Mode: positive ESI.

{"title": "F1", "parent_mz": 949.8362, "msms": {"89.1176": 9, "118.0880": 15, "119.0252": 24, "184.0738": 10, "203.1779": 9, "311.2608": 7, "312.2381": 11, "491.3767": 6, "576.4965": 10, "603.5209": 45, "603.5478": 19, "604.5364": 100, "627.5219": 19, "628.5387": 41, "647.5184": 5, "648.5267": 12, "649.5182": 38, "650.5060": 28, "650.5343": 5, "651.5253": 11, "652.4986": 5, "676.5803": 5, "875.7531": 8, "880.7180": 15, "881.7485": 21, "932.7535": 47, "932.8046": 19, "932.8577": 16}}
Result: Losses from the precursor: NH3 to 932.8046. No formula scored well. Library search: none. Observed at 10.4 min.

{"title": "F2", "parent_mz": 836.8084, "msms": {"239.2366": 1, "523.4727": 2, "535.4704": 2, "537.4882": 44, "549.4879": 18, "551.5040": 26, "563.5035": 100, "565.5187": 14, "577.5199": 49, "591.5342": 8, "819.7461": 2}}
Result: Tentative composition C53H106NO5+. Observed at 10.5 min.

{"title": "F3", "parent_mz": 850.6698, "msms": {"549.4919": 3, "550.4924": [4, "C31H69NO4P+"], "551.4980": 54, "552.5062": 2, "553.5102": 1, "575.4996": 2, "576.5079": [7, "C33H71NO4P+"], "577.5182": [100, "C37H69O4+"], "578.5182": 3, "579.5272": 6, "605.5497": 1, "815.6589": 2, "833.7560": 2, "850.6707": [30, "precursor"]}}
Result: Tentative composition C50H93NO7P+. This spectrum alone may not be enough to confirm it. Observed at 11.2 min.

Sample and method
Source: Mus musculus
Sample: time: 24 weeks of age; material: sciatic nerve; strain: C57BL/6; treatment: high-fat diet plus streptozotocin, diet reversed to control
Dataset: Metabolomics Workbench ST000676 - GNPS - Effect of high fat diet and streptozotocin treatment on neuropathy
